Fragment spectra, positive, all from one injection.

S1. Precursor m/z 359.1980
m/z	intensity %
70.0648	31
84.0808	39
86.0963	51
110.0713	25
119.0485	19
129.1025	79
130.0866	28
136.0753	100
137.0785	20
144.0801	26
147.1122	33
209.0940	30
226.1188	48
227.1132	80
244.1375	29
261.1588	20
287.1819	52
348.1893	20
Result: Low-mass fragments fit 86.0963 C5H12N+, 84.0808 C5H10N+, 70.0648 C4H8N+. Commonly read as 86.0963 (leucine or isoleucine immonium), 84.0808 (lysine or pipecolate immonium), 70.0648 (proline immonium), though other structures fit. Formula: undetermined. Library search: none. Retention time: 177 s.

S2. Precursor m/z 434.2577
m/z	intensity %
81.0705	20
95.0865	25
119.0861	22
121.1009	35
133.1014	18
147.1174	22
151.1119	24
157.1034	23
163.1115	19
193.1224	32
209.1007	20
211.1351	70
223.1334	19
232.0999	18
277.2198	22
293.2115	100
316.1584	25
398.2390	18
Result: Low-mass fragments fit 147.1174 C11H15+, 133.1014 C10H13+, 119.0861 C9H11+, 95.0865 C7H11+, 81.0705 C6H9+. Formula candidates: C21H40NO6S+ (100% of fragment height). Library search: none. Retention time: 273 s.

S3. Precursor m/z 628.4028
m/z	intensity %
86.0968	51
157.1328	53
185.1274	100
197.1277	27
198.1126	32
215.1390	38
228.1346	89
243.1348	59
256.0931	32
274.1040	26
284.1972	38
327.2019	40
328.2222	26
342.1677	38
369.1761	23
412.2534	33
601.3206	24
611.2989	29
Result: C29H54N7O8+; most likely C29H53N7O8 as [M+H]+. No structure assigned. A better scan would help confirm this. Retention time: 229 s.
Peaks:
  86.0968: C5H12N+
  157.1328: C8H17N2O+
  197.1277: C10H17N2O2+
  198.1126: C10H16NO3+
  215.1390: C10H19N2O3+
  228.1346: C10H18N3O3+
  284.1972: C14H26N3O3+

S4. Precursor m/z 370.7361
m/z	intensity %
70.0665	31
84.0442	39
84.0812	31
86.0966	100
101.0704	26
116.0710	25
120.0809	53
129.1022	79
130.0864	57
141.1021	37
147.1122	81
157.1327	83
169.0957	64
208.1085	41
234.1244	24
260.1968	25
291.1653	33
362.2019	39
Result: Low-mass fragments fit 120.0809 C8H10N+, 116.0710 C5H10NO2+, 101.0704 C4H9N2O+, 86.0966 C5H12N+, 84.0812 C5H10N+, 70.0665 C4H8N+. Commonly read as 120.0809 (phenylalanine immonium), 86.0966 (leucine or isoleucine immonium), 84.0812 (lysine or pipecolate immonium), though other structures fit. Formula: undetermined. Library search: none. Retention time: 192 s.

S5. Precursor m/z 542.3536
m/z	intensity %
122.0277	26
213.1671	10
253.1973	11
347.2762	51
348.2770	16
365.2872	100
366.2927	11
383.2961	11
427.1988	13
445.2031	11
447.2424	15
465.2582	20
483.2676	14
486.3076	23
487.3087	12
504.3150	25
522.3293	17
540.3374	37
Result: Ion formula probably C29H52NO6S+. Retention time: 301 s.
Peaks:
  122.0277: C3H8NO2S+
  213.1671: C13H25S+
  487.3087: C26H47O6S+

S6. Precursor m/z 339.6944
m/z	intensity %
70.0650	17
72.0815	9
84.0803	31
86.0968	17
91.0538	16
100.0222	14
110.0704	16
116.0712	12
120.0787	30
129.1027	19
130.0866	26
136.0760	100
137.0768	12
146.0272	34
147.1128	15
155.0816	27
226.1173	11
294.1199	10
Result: Low-mass fragments fit 116.0712 C5H10NO2+, 86.0968 C5H12N+, 84.0803 C5H10N+, 72.0815 C4H10N+, 70.0650 C4H8N+. Commonly read as 86.0968 (leucine or isoleucine immonium), 84.0803 (lysine or pipecolate immonium), 70.0650 (proline immonium), though other structures fit. Formula: undetermined. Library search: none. Retention time: 183 s.

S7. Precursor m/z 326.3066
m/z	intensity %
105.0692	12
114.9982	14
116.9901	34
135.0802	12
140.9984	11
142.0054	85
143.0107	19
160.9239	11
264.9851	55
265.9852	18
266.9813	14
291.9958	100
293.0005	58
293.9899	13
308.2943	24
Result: Ion formula probably C20H40NO2+. Some main peaks are unassigned, so the spectrum may be mixed. Retention time: 400 s.

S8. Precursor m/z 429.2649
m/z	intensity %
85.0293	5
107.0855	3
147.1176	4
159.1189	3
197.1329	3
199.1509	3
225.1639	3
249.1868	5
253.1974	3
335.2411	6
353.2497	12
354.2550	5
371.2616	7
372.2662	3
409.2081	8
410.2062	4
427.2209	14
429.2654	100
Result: The ion is C24H38NaO5+. Likely class: Steroids and steroid derivatives. Retention time: 314 s.
Peaks:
  85.0293: C4H5O2+
  107.0855: C8H11+
  147.1176: C11H15+
  197.1329: C15H17+
  225.1639: C17H21+
  249.1868: C16H25O2+
  253.1974: C19H25+
  353.2497: C24H33O2+
  371.2616: C24H35O3+
  429.2654: C24H38NaO5+ precursor

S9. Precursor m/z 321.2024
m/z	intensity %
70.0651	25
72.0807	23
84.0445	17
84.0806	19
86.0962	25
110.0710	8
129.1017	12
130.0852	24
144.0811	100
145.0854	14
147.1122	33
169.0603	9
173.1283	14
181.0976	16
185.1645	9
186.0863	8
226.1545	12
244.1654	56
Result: Low-mass fragments fit 144.0811 C10H10N+, 86.0962 C5H12N+, 84.0806 C5H10N+, 84.0445 C4H6NO+, 72.0807 C4H10N+, 70.0651 C4H8N+. Commonly read as 86.0962 (leucine or isoleucine immonium), 84.0806 (lysine or pipecolate immonium), 84.0445 (glutamate or glutamine fragment), though other structures fit. Formula candidates: C14H29N2O6+ (89% of fragment height). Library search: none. Retention time: 177 s.

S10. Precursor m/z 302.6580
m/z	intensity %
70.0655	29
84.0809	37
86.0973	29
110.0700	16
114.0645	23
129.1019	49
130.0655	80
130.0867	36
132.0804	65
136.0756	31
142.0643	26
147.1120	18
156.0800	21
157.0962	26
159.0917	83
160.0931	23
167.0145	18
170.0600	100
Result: Low-mass fragments fit 86.0973 C5H12N+, 84.0809 C5H10N+, 70.0655 C4H8N+. Commonly read as 86.0973 (leucine or isoleucine immonium), 84.0809 (lysine or pipecolate immonium), 70.0655 (proline immonium), though other structures fit. Formula: undetermined. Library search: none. Retention time: 177 s.

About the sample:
Organism or sample type: Acinonyx jubatus
Mass spectrometer: maXis
Preparation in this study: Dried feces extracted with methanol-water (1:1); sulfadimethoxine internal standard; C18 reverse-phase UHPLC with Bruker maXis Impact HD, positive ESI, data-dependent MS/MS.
Material: feces
Method: C18 positive ESI maXis
Health: healthy
Treatment: original diet (Special Beef)
Project: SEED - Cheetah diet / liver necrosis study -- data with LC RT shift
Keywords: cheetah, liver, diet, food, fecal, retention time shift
